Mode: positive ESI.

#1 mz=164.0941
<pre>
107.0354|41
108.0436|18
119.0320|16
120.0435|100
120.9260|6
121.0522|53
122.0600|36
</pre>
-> Tentatively 6-dimethylaminopurine, CN(C)c1ncnc2nc[nH]c12 (C7H9N5, [M+H]+). This scan alone may not settle the call. tR 0.5 min.
Assigned peaks: 120.0435: C5H4N4+•; 108.0436: C4H4N4+•; 107.0354: C4H3N4+ (C3H7N lost)
Chance of each structure for C7H9N5 [M+H]+: 6-dimethylaminopurine, CN(C)c1ncnc2nc[nH]c12: 0.60; none of these: 0.40

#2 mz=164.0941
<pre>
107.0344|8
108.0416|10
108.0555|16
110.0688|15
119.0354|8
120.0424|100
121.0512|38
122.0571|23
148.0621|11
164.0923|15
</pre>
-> [M+H]+ of C7H9N5, probably 6-dimethylaminopurine, CN(C)c1ncnc2nc[nH]c12. tR 0.6 min.
Assigned peaks: 164.0923: C7H10N5+ precursor; 148.0621: C6H6N5+ (CH4 lost); 121.0512: C5H5N4+ (C2H5N lost); 120.0424: C5H4N4+•; 119.0354: C5H3N4+ (C2H7N lost); 108.0555: C5H6N3+ (C2H4N2 lost); 107.0344: C4H3N4+ (C3H7N lost)
Chance of each structure for C7H9N5 [M+H]+: 6-dimethylaminopurine, CN(C)c1ncnc2nc[nH]c12: 0.70; none of these: 0.30

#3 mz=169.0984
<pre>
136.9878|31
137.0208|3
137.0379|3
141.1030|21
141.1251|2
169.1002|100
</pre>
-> Losses from the precursor: CO to 141.1030. By mass alone: 141.1030 C7H13N2O+. tR 0.6 min.

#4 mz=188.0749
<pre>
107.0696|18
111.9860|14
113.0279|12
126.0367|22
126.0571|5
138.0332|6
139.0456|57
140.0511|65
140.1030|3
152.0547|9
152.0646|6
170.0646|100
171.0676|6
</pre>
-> Ion formula probably C8H14NO2S+. This spectrum alone may not be enough to confirm it. tR 1.2 min.

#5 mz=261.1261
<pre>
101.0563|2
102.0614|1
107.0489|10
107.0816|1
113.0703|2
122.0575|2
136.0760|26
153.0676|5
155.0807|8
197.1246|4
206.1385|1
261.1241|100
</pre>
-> Likely cyclo(tyrosyl-prolyl), O=C1NC(Cc2ccc(O)cc2)C(=O)N2CCCC12 or a close isomer (C14H16N2O3, [M+H]+). tR 1.4 min.
Assigned peaks: 261.1241: C14H17N2O3+ precursor; 155.0807: C7H11N2O2+ (C7H6O lost); 136.0760: C8H10NO+ (C6H7NO2 lost); 113.0703: C5H9N2O+ (C9H8O2 lost); 107.0489: C7H7O+ (C7H10N2O2 lost)
Chance of each structure for C14H16N2O3 [M+H]+: cyclo(tyrosyl-prolyl), O=C1NC(Cc2ccc(O)cc2)C(=O)N2CCCC12: 0.79; none of these: 0.21

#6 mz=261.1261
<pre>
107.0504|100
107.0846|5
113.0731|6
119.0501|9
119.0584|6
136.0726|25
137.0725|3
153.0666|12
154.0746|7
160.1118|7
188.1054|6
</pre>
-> Ion formula C14H17N2O3+; adduct and structure open. This scan alone may not settle the call. tR 1.4 min.

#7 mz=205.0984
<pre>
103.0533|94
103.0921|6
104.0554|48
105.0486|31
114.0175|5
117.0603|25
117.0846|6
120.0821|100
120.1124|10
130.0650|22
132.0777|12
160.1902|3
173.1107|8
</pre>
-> Ion formula C11H13N2O2+; adduct and structure open. This scan alone may not settle the call. tR 1.5 min.

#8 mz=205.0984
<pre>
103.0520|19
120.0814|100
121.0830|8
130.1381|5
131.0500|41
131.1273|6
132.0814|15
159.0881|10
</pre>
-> C11H13N2O2+; most likely C11H12N2O2 as [M+H]+. No structure assigned. tR 1.5 min.
Assigned peaks: 132.0814: C9H10N+ (C2H3NO2 lost); 131.0500: C9H7O+ (C2H6N2O lost); 120.0814: C8H10N+ (C3H3NO2 lost)

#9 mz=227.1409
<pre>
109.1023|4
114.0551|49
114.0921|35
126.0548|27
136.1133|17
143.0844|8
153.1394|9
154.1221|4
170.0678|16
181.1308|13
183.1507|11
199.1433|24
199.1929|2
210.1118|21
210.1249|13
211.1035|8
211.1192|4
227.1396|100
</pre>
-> [M+H]+ of C11H18N2O3; a weak lead is cyclo(L-Leu-L-4-Hyp), CC(C)CC1NC(=O)C2CC(O)CN2C1=O or something close to it. tR 1.6 min.
Assigned peaks: 227.1396: C11H19N2O3+ precursor; 210.1118: C11H16NO3+ (NH3 lost); 199.1433: C10H19N2O2+ (CO lost); 170.0678: C7H10N2O3+•; 154.1221: C9H16NO+ (C2H3NO2 lost); 153.1394: C9H17N2+ (C2H2O3 lost); 126.0548: C6H8NO2+ (C5H11NO lost); 114.0921: C6H12NO+ (C5H7NO2 lost); 114.0551: C5H8NO2+ (C6H11NO lost)
Chance of each structure for C11H18N2O3 [M+H]+: cyclo(L-Leu-L-4-Hyp), CC(C)CC1NC(=O)C2CC(O)CN2C1=O: 0.13; CCC(C)C1NC(=O)C2CC(O)CN2C1=O: 0.06; none of these: 0.81

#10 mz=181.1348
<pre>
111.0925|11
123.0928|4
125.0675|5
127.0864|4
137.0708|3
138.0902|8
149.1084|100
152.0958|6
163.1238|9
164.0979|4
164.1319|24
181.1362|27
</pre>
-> Ion formula C10H17N2O+; adduct and structure open. This scan alone may not settle the call. tR 1.6 min.

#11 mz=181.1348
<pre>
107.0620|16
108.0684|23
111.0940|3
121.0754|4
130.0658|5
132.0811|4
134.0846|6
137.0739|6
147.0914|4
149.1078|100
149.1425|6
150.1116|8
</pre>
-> C10H17N2O+; most likely C10H16N2O as [M+H]+. No structure assigned. tR 1.6 min.
Assigned peaks: 149.1078: C9H13N2+ (CH4O lost); 147.0914: C9H11N2+ (CH6O lost); 132.0811: C9H10N+ (CH7NO lost); 121.0754: C7H9N2+ (C3H8O lost); 108.0684: C6H8N2+•

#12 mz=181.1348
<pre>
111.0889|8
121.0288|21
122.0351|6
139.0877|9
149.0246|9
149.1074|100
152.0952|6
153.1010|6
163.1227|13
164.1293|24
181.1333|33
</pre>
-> C10H17N2O+; most likely C10H16N2O as [M+H]+. No structure assigned. This scan alone may not settle the call. tR 1.7 min.
Assigned peaks: 181.1333: C10H17N2O+ precursor; 164.1293: C10H16N2+•; 163.1227: C10H15N2+ (H2O lost); 153.1010: C8H13N2O+ (C2H4 lost); 149.1074: C9H13N2+ (CH4O lost)

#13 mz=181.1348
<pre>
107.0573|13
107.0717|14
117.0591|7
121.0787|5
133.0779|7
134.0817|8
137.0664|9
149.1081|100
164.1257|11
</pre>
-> C10H17N2O+; most likely C10H16N2O as [M+H]+. No structure assigned. This scan alone may not settle the call. tR 1.7 min.
Assigned peaks: 149.1081: C9H13N2+ (CH4O lost); 107.0717: C7H9N+•

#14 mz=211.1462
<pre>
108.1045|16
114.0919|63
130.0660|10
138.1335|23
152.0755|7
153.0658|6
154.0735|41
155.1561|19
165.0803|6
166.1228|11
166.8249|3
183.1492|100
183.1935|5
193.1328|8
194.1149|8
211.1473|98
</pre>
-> Losses from the precursor: CO to 183.1492, CH3NO to 166.1228. Ranked ion formulas (unconfirmed): C11H19N2O2+, score 0.68. If C11H19N2O2+: fragment formulas: 193.1328 C11H17N2O+, 183.1492 C10H19N2O+, 166.1228 C10H16NO+, 153.0658 C7H9N2O2+, 130.0660 C9H8N+, 114.0919 C6H12NO+. tR 1.8 min.

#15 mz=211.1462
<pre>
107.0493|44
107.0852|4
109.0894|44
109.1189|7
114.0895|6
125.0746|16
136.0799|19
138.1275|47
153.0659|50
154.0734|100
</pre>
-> [M+H]+ of C11H18N2O2; a weak lead is Cyclo(proline-leucine), CC(C)CC1NC(=O)C2CCCN2C1=O or something close to it. This scan alone may not settle the call. tR 1.8 min.
Assigned peaks: 154.0734: C7H10N2O2+•; 153.0659: C7H9N2O2+ (C4H10 lost); 138.1275: C9H16N+ (C2H3NO2 lost); 107.0852: C8H11+ (C3H8N2O2 lost); 107.0493: C7H7O+ (C4H12N2O lost)
Chance of each structure for C11H18N2O2 [M+H]+: Cyclo(proline-leucine), CC(C)CC1NC(=O)C2CCCN2C1=O: 0.59; none of these: 0.41

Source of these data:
Sample origin: Salinispora oceanensis
Instrument: 6520 Quadrupole Time-of-Flight LC/MS
Preparation in this study: Cultures grown in A1 medium, extracted with ethyl acetate at day 7 and 12; LC-MS on an Agilent 6520 Q-TOF, positive ionization.
Medium: A1 medium
Strain: CNY_673
Extract: ethyl acetate
Setting: isolation site: Madeira Islands
Time: day 7
Project: Salinispora chemotyping project
